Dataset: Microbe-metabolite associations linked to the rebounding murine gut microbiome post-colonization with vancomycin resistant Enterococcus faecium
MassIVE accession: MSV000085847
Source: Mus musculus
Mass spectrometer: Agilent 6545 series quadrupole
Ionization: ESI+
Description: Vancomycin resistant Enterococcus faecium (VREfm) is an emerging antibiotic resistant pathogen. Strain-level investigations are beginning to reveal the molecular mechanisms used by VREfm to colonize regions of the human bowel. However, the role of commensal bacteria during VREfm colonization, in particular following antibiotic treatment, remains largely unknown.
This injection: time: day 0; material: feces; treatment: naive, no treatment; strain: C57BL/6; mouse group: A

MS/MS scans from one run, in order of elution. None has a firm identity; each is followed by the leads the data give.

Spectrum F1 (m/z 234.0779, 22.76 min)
large, >30%: [144.9934 [C3H6NaO3S+ (C4H11NO lost)]]
medium, 10-30%: [112.0704 / 118.0866 [C5H12NO2+] / 132.1033 / 197.9419 / 234.0803]
small, <10%: [104.1038 / 113.0638 / 116.0731 / 126.0562 / 146.0777 / 175.0496 / 205.1304]
[M+Na]+ of C7H17NO4S; best candidate, uncertain: C[N+](C)(CCO)CCCS(=O)(=O)[O-]. Likely class: Organic sulfonic acids and derivatives. This scan alone may not settle the call.
Chance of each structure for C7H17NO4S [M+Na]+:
  57% C[N+](C)(CCO)CCCS(=O)(=O)[O-]
  43% something else

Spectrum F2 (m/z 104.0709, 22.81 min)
large, >30%: [57.0332 [C3H5O+ (CH5NO lost)] / 86.0598 [C4H8NO+ (H2O lost)]]
medium, 10-30%: [58.0645 [C3H8N+ (CH2O2 lost)] / 104.0702 [precursor]]
small, <10%: [44.0487 / 45.0324 / 59.0727 / 60.0795 / 73.0646]
[M+H]+ of C4H9NO2; a weak lead is 3-aminoisobutanoic acid, CC(CN)C(=O)O or something close to it.
Chance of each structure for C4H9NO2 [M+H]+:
  39% 3-aminoisobutanoic acid, CC(CN)C(=O)O
  61% something else

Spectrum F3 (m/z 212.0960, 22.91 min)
large, >30%: [90.0913 [C4H12NO+] / 123.0109 [C3H7O3S+ (C4H11NO lost)] / 212.0952 [precursor]]
medium, 10-30%: [41.0381 [C3H5+] / 58.0649 [C3H8N+] / 72.0806 [C4H10N+] / 168.0689 [C5H14NO3S+ (C2H4O lost)]]
small, <10%: [45.0328 [C2H5O+] / 46.0649 [C2H8N+] / 59.0490 [C3H7O+] / 88.0752 [C4H10NO+] / 89.0588]
The ion is C7H18NO4S+. Likely class: Organic sulfonic acids and derivatives.
Chance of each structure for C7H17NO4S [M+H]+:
  30% C[N+](C)(CCO)CCCS(=O)(=O)[O-]
  70% something else

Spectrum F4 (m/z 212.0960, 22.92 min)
large, >30%: [41.0382 [C3H5+] / 58.0649 [C3H8N+ dimethyliminium]]
medium, 10-30%: [44.0491 [C2H6N+] / 45.0332 [C2H5O+] / 72.0805 [C4H10N+] / 88.0758 [C4H10NO+]]
small, <10%: [42.0337 [C2H4N+] / 46.0653 [C2H8N+] / 59.0486 [C3H7O+] / 123.0109 [C3H7O3S+ (C4H11NO lost)]]
Likely C[N+](C)(CCO)CCCS(=O)(=O)[O-] (C7H18NO4S, [M]+).
Chance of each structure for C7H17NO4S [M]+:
  81% C[N+](C)(CCO)CCCS(=O)(=O)[O-]
  19% something else

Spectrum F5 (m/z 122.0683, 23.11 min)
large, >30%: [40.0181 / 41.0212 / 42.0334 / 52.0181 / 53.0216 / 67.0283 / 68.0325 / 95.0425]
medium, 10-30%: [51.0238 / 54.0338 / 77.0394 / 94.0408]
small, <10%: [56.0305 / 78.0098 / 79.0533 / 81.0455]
By mass alone: 54.0338 C3H4N+, 42.0334 C2H4N+, 40.0181 C2H2N+.

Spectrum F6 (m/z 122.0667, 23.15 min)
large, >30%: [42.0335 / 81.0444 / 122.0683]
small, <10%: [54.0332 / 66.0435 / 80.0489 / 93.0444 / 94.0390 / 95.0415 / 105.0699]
By mass alone: 42.0335 C2H4N+.

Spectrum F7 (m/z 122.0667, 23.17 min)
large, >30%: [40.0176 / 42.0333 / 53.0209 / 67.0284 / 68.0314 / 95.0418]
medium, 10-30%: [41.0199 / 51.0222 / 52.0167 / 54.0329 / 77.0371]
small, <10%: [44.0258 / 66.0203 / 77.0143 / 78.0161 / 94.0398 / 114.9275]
By mass alone: 42.0333 C2H4N+.

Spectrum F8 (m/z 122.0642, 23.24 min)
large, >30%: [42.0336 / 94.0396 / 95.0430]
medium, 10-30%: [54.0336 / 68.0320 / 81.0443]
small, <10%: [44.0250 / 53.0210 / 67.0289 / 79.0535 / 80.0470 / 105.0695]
Losses from the precursor: 3 H2O to 68.0320.

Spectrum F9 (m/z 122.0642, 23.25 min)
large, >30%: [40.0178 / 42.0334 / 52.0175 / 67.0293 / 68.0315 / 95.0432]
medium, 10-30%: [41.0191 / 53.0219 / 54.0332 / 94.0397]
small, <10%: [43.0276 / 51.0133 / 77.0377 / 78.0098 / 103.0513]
Losses from the precursor: 3 H2O to 68.0315.

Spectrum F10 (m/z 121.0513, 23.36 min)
large, >30%: [94.0400 [C4H4N3+ (HCN lost)] / 121.0510 [precursor]]
medium, 10-30%: [67.0288 [C3H3N2+ (C2H2N2 lost)]]
small, <10%: [52.0182 [C3H2N+ (C2H3N3 lost)]]
Likely Purine, c1ncc2nc[nH]c2n1 (C5H4N4, [M+H]+).
Chance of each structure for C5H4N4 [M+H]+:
  86% Purine, c1ncc2nc[nH]c2n1
  14% something else

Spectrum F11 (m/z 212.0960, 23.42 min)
large, >30%: [41.0383 [C3H5+] / 58.0651 [C3H8N+ dimethyliminium]]
medium, 10-30%: [45.0331 [C2H5O+] / 72.0805 [C4H10N+]]
small, <10%: [44.0490 [C2H6N+] / 46.0646 [C2H8N+] / 59.0483 / 70.0645 [C4H8N+] / 88.0758 [C4H10NO+] / 123.0104 [C3H7O3S+ (C4H11NO lost)]]
Likely C[N+](C)(CCO)CCCS(=O)(=O)[O-] (C7H18NO4S, [M]+).
Chance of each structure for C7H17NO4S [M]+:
  81% C[N+](C)(CCO)CCCS(=O)(=O)[O-]
  19% something else

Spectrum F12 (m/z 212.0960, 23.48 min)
large, >30%: [41.0382 [C3H5+] / 58.0650 [C3H8N+ dimethyliminium]]
medium, 10-30%: [44.0488 [C2H6N+] / 45.0331 [C2H5O+] / 46.0651 [C2H8N+] / 72.0806 [C4H10N+] / 88.0755 [C4H10NO+]]
small, <10%: [42.0336 [C2H4N+] / 59.0491 [C3H7O+] / 70.0654 [C4H8N+] / 123.0107 [C3H7O3S+ (C4H11NO lost)]]
Likely C[N+](C)(CCO)CCCS(=O)(=O)[O-] (C7H18NO4S, [M]+).
Chance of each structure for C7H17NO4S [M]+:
  81% C[N+](C)(CCO)CCCS(=O)(=O)[O-]
  19% something else

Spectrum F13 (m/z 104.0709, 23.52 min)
large, >30%: [57.0335 [C3H5O+ (CH5NO lost)] / 86.0598 [C4H8NO+ (H2O lost)]]
medium, 10-30%: [104.0701 [precursor]]
small, <10%: [58.0646 [C3H8N+ (CH2O2 lost)] / 60.0806 [C3H10N+ (CO2 lost)] / 73.0643]
[M+H]+ of C4H9NO2; a weak lead is 3-aminoisobutanoic acid, CC(CN)C(=O)O or something close to it.
Chance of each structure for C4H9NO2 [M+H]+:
  40% 3-aminoisobutanoic acid, CC(CN)C(=O)O
  60% something else

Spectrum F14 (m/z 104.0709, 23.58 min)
large, >30%: [44.0492 [C2H6N+ (C2H4O2 lost)] / 45.0330 [C2H5O+ (C2H5NO lost)] / 57.0337 [C3H5O+ (CH5NO lost)]]
medium, 10-30%: [41.0359 / 44.9969 [CHO2+ (C3H9N lost)] / 60.0802 [C3H10N+ (CO2 lost)] / 77.0115]
small, <10%: [55.0566 / 58.0624 / 69.0333 [C4H5O+ (H2O + NH3 lost)]]
Likely 3-aminoisobutanoic acid, CC(CN)C(=O)O or a close isomer (C4H9NO2, [M+H]+).
Chance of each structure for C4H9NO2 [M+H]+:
  45% 3-aminoisobutanoic acid, CC(CN)C(=O)O
  55% something else

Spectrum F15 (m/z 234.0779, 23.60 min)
large, >30%: [144.9931 [C3H6NaO3S+ (C4H11NO lost)] / 234.0751 [precursor]]
medium, 10-30%: [70.0633 / 81.0332 [C5H5O+] / 81.0705 [C6H9+] / 112.0714 / 118.0864 [C5H12NO2+] / 153.0924 / 156.1025]
small, <10%: [62.9817 / 84.0799 [C5H10N+] / 95.0618 / 107.0497 [C7H7O+] / 194.1290 / 198.9297 / 216.1215 / 217.1519]
Likely formula C7H17NO4S ([M+Na]+, ion C7H17NNaO4S+). Likely class: Organic sulfonic acids and derivatives. This scan alone may not settle the call.
Chance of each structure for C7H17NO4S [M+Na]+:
  36% C[N+](C)(CCO)CCCS(=O)(=O)[O-]
  4% CCN(CCO)CCCS(=O)(=O)O (in silico)
  60% something else

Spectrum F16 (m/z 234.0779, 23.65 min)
large, >30%: [144.9931 [C3H6NaO3S+ (C4H11NO lost)] / 234.0771 [precursor]]
medium, 10-30%: [112.0730 [C4H11NNaO+]]
Likely formula C7H17NO4S ([M+Na]+, ion C7H17NNaO4S+).
Chance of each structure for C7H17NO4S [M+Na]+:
  50% C[N+](C)(CCO)CCCS(=O)(=O)[O-]
  50% something else

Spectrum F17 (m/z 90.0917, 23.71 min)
large, >30%: [55.0543 [C4H7+ (H2O + NH3 lost)] / 72.0806 [C4H10N+ (H2O lost)] / 73.0649 [C4H9O+ (NH3 lost)] / 90.0914 [precursor]]
medium, 10-30%: [45.0329 [C2H5O+ (C2H7N lost)]]
small, <10%: [43.0525 / 44.0478 / 46.0639 / 56.0565]
[M+H]+ of C4H11NO; best candidate, uncertain: Dimethylethanolamine, CN(C)CCO.
Chance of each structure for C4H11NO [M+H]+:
  54% Dimethylethanolamine, CN(C)CCO
  15% 3-aminobutan-2-ol, CC(N)C(C)O
  31% something else

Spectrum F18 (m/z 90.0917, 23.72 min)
large, >30%: [45.0326 [C2H5O+ (C2H7N lost)] / 55.0543 [C4H7+ (H2O + NH3 lost)] / 72.0808 [C4H10N+ (H2O lost)]]
medium, 10-30%: [42.0332 [C2H4N+ (C2H8O lost)] / 43.0538 [C3H7+ (CH5NO lost)] / 46.0655 [C2H8N+ (C2H4O lost)] / 58.0409 / 70.0643]
small, <10%: [43.0163 / 44.0491 [C2H6N+ (C2H6O lost)] / 56.0481 / 73.0639 [C4H9O+ (NH3 lost)] / 90.0898]
[M+H]+ of C4H11NO; best candidate, uncertain: Dimethylethanolamine, CN(C)CCO.
Chance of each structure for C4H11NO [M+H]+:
  57% Dimethylethanolamine, CN(C)CCO
  15% 3-aminobutan-2-ol, CC(N)C(C)O
  28% something else

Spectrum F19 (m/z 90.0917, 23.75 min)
large, >30%: [45.0335 [C2H5O+ (C2H7N lost)] / 55.0536 [C4H7+ (H2O + NH3 lost)] / 72.0802 [C4H10N+ (H2O lost)]]
medium, 10-30%: [42.0336 [C2H4N+ (C2H8O lost)] / 44.0492 [C2H6N+ (C2H6O lost)] / 46.0652 [C2H8N+ (C2H4O lost)] / 56.0493 [C3H6N+ (CH6O lost)]]
small, <10%: [41.0394 / 43.0526 / 53.0399 / 57.0566 / 70.0625 / 73.0630]
[M+H]+ of C4H11NO; best candidate, uncertain: Dimethylethanolamine, CN(C)CCO.
Chance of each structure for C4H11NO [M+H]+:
  57% Dimethylethanolamine, CN(C)CCO
  15% 3-aminobutan-2-ol, CC(N)C(C)O
  28% something else

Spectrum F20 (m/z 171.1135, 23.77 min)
large, >30%: [125.1072 [C7H13N2+ (CH2O2 lost)] / 171.1128 [precursor]]
medium, 10-30%: [108.0803 [C7H10N+ (CH5NO2 lost)]]
small, <10%: [57.0571 / 97.0671 / 141.0702 / 154.0869 [C8H12NO2+ (NH3 lost)]]
Likely formula C8H14N2O2 ([M+H]+, ion C8H15N2O2+).

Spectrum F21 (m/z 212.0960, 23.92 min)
large, >30%: [41.0383 [C3H5+] / 58.0650 [C3H8N+ dimethyliminium]]
medium, 10-30%: [44.0494 [C2H6N+] / 45.0333 [C2H5O+] / 72.0807 [C4H10N+] / 88.0757 [C4H10NO+]]
small, <10%: [42.0336 [C2H4N+] / 46.0645 [C2H8N+] / 59.0487 [C3H7O+] / 70.0647 [C4H8N+] / 123.0106 [C3H7O3S+ (C4H11NO lost)]]
Likely C[N+](C)(CCO)CCCS(=O)(=O)[O-] (C7H18NO4S, [M]+).
Chance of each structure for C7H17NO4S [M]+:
  81% C[N+](C)(CCO)CCCS(=O)(=O)[O-]
  19% something else

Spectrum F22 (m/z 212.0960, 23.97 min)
large, >30%: [90.0913 [C4H12NO+] / 123.0111 [C3H7O3S+ (C4H11NO lost)] / 212.0956 [precursor]]
medium, 10-30%: [41.0382 [C3H5+] / 72.0806 [C4H10N+] / 168.0692 [C5H14NO3S+ (C2H4O lost)]]
small, <10%: [44.0493 / 45.0329 [C2H5O+] / 46.0649 [C2H8N+] / 58.0651 [C3H8N+] / 59.0494 [C3H7O+] / 88.0759 [C4H10NO+] / 89.0592 [C4H9O2+]]
The ion is C7H18NO4S+. Likely class: Organic sulfonic acids and derivatives.
Chance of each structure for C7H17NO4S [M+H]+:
  30% C[N+](C)(CCO)CCCS(=O)(=O)[O-]
  70% something else

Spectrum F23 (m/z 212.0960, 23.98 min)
large, >30%: [41.0382 [C3H5+] / 58.0649 [C3H8N+ dimethyliminium]]
medium, 10-30%: [44.0489 [C2H6N+] / 45.0333 [C2H5O+] / 72.0806 [C4H10N+] / 88.0758 [C4H10NO+]]
small, <10%: [42.0337 [C2H4N+] / 46.0652 [C2H8N+] / 56.0499 / 59.0488 / 70.0650 [C4H8N+] / 123.0106 [C3H7O3S+ (C4H11NO lost)]]
Likely C[N+](C)(CCO)CCCS(=O)(=O)[O-] (C7H18NO4S, [M]+).
Chance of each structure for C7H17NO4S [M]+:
  81% C[N+](C)(CCO)CCCS(=O)(=O)[O-]
  19% something else

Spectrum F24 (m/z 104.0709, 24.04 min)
large, >30%: [57.0335 [C3H5O+ (CH5NO lost)] / 86.0600 [C4H8NO+ (H2O lost)]]
medium, 10-30%: [58.0646 [C3H8N+ (CH2O2 lost)] / 69.0694 / 104.0706 [precursor]]
small, <10%: [59.0499 / 73.0625 / 86.0956 / 87.0439 [C4H7O2+ (NH3 lost)]]
[M+H]+ of C4H9NO2; a weak lead is 3-aminoisobutanoic acid, CC(CN)C(=O)O or something close to it.
Chance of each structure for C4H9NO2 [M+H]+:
  39% 3-aminoisobutanoic acid, CC(CN)C(=O)O
  61% something else

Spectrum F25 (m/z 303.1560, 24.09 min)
large, >30%: [122.0838 [C7H10N2+•] / 123.0917 [C7H11N2+] / 213.1227 [C10H17N2O3+ (C3H6O3 lost)]]
medium, 10-30%: [68.0488 [C4H6N+] / 108.0678 [C6H8N2+•] / 195.1129 [C10H15N2O2+]]
small, <10%: [42.0327 / 61.0272 / 82.0653 [C5H8N+] / 94.0639 / 107.0597 [C6H7N2+] / 109.0760 [C6H9N2+] / 135.0902 / 151.0868 [C8H11N2O+] / 163.0883 / 177.1034 / 199.1092 / 237.1244]
Best ion formula, uncertain: C13H23N2O6+.
Chance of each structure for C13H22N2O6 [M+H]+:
  21% CC(c1cnc(CC(O)C(O)CO)cn1)C(O)C(O)CO
  7% CC(C(O)CO)C(O)c1cnc(CC(O)C(O)CO)cn1
  6% CC(Cc1cnc(C(O)C(O)C(O)CO)cn1)C(O)CO
  66% something else
